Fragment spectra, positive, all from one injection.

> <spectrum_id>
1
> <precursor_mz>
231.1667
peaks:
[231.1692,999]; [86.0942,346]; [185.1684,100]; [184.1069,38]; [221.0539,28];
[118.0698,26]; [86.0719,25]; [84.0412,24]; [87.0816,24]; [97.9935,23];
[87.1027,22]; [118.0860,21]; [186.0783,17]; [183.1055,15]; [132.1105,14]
Composition C11H23N2O3+; not identified further. This scan alone may not settle the call. Observed at 89 s.

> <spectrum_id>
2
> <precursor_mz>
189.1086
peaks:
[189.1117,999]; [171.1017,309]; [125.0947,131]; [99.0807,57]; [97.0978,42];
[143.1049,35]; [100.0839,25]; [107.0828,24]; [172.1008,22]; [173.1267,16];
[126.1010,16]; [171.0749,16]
Losses from the precursor: CH2O2 to 143.1049, CH2O2 + H2O to 125.0947. No confident formula. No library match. Observed at 196 s.

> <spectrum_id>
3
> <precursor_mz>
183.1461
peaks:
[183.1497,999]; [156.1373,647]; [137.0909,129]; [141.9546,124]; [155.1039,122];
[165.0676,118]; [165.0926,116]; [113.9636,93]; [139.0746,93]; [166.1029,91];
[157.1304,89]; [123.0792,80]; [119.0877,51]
Composition C10H19N2O+; not identified further. This scan alone may not settle the call. Observed at 203 s.

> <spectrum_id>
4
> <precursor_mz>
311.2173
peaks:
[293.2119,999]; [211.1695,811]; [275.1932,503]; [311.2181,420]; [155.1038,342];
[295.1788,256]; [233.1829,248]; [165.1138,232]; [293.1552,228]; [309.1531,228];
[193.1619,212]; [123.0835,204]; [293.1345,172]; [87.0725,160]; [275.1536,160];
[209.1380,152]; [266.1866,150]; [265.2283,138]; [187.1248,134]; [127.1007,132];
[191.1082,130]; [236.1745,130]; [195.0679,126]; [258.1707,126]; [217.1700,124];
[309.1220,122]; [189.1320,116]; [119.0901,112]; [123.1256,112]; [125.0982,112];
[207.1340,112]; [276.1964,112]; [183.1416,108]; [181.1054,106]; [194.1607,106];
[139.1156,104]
Best ion formula, uncertain: C18H31O4+. This scan alone may not settle the call. Some main peaks are unassigned, so the spectrum may be mixed. Observed at 236 s.

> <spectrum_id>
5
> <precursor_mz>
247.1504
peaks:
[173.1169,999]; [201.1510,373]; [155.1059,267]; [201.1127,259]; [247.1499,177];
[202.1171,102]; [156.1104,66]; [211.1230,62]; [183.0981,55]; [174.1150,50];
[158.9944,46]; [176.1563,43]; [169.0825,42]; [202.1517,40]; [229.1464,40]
Formula candidates: C12H23O5+ (score 0.27, explains 47%). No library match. Observed at 244 s.

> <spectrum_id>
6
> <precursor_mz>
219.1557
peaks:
[127.1107,999] C8H15O+; [201.1474,982] C11H21O3+; [145.1187,111]; [219.1576,110] C11H23O4+ precursor; [128.1082,85];
[109.1040,55]; [165.1575,51]; [191.1056,41]
A weak lead: MG 8:0, C11H22O4, [M+H]+. This scan alone may not settle the call. Observed at 259 s.

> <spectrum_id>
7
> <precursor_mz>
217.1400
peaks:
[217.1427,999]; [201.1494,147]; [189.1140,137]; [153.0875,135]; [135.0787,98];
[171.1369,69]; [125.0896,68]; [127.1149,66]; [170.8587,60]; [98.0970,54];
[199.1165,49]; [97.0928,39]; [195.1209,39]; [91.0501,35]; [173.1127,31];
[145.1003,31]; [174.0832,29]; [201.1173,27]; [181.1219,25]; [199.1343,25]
Composition C11H21O4+; not identified further. This scan alone may not settle the call. Observed at 261 s.

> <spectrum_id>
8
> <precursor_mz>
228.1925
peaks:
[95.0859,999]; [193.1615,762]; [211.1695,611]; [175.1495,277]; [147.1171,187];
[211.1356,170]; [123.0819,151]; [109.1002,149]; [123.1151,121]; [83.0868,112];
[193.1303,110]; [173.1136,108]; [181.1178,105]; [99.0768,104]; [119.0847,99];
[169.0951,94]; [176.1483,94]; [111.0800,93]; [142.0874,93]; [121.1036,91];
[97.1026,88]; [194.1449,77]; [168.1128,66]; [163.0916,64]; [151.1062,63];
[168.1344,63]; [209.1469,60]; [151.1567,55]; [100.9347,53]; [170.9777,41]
Losses from the precursor: NH3 to 211.1695. No confident formula. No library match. Observed at 274 s.

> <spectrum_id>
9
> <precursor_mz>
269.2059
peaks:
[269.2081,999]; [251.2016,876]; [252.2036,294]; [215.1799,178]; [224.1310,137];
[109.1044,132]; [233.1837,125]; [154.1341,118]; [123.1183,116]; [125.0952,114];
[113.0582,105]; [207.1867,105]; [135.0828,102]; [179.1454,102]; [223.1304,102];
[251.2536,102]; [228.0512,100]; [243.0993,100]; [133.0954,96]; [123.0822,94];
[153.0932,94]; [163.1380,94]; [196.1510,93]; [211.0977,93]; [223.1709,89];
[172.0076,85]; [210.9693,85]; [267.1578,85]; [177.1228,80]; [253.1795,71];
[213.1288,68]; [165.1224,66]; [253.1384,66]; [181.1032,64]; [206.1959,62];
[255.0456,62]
Low-mass fragments fit 165.1224 C6H17N2O3+, 123.1183 C9H15+. No confident formula. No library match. Observed at 281 s.

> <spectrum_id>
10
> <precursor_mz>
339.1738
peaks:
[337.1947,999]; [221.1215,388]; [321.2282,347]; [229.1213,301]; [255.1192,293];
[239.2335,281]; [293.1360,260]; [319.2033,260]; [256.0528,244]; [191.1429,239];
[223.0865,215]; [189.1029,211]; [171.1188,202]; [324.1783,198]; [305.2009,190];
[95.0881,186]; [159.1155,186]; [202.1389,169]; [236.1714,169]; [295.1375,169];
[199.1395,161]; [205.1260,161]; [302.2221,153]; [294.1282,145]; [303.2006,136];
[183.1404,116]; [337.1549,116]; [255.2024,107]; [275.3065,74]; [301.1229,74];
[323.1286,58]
Losses from the precursor: HCl to 303.2006, C2H6O to 293.1360, C6H12O6 to 159.1155. No confident formula. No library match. Observed at 289 s.

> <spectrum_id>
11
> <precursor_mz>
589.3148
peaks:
[401.2153,999] C20H33O8+; [227.1252,947]; [553.2937,843]; [571.3077,625] C29H47O11+; [383.2045,534] C20H31O7+;
[415.2312,462] C21H35O8+; [171.1008,297] C9H15O3+; [416.2366,252]; [189.1159,248]; [245.1370,239] C12H21O5+;
[213.1126,213] C11H17O4+; [587.3076,195]; [417.2277,169]; [397.2132,157]; [228.1308,146];
[587.3448,138]; [217.1240,118] C14H17O2+; [243.1568,103]; [419.2433,102]; [385.2181,100];
[423.2279,100] C19H35O10+; [268.1597,99]; [347.1792,95]; [569.3391,95]; [295.1645,92];
[139.0742,91] C8H11O2+; [303.2128,91] C23H27+; [125.0914,88]; [193.1000,88] C15H13+; [99.0491,85];
[587.3824,85]; [157.0768,84]; [535.2837,84]; [453.2427,83]; [165.0842,77];
[225.1381,77]
Best ion formula, uncertain: C29H49O12+. Observed at 308 s.

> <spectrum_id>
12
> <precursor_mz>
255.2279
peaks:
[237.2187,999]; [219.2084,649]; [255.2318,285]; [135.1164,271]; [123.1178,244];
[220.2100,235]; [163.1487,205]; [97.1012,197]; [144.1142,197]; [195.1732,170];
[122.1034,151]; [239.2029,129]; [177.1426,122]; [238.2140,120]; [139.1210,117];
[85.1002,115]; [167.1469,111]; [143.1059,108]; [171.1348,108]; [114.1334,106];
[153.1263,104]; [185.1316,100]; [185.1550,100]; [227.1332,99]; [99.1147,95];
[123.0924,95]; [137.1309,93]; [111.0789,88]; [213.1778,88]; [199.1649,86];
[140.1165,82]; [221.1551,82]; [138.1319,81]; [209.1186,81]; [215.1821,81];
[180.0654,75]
Composition C16H31O2+; not identified further. This scan alone may not settle the call. Observed at 346 s.

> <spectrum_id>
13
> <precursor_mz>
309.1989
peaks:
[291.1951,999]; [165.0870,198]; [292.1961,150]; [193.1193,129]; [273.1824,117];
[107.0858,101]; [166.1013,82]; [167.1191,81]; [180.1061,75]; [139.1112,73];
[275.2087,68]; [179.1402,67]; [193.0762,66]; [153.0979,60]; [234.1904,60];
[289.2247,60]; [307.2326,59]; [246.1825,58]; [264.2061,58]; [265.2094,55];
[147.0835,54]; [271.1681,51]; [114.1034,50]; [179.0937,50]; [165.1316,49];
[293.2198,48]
Losses from the precursor: 2 H2O to 273.1824. Formula candidates: C13H29N2O6+ (score 0.15, explains 58%). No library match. Observed at 351 s.

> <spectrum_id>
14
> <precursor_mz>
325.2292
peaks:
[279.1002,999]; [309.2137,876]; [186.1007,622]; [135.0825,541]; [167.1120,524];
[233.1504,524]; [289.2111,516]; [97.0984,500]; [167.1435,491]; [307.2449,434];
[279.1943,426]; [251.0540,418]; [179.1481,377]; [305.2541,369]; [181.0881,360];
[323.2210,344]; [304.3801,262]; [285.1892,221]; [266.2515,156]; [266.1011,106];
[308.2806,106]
Best ion formula, uncertain: C17H34NaO4+. Another ion of the same compound would help confirm this. Observed at 352 s.

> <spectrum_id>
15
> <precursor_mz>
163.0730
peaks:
[163.0746,999] C10H11O2+ precursor; [105.0348,530] C7H5O+; [145.0647,29] C10H9O+
C10H11O2+; most likely C10H10O2 as [M+H]+. No structure assigned. Observed at 365 s.
Possible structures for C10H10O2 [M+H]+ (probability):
Benzoylacetone, CC(=O)CC(=O)c1ccccc1, p=0.16
1-(7-methoxycyclohepta-1,3,4,6-tetraen-1-yl)ethanone, COC1=CC=C=CC=C1C(C)=O, p=0.04
1-ethyl-3-phenyl-2,4-dioxabicyclo[1.1.0]butane, CCC12OC1(c1ccccc1)O2, p=0.04
Allyl benzoate, C=CCOC(=O)c1ccccc1, p=0.04
something else, p=0.72

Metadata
Sample origin: Mus musculus
Mass spectrometer: maXis
Preparation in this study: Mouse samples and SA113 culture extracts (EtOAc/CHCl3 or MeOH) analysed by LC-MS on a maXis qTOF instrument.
Group: G1
Data set: Staphylococcus aureus SA113 - Mice atopic dermatitis experiments
Accession: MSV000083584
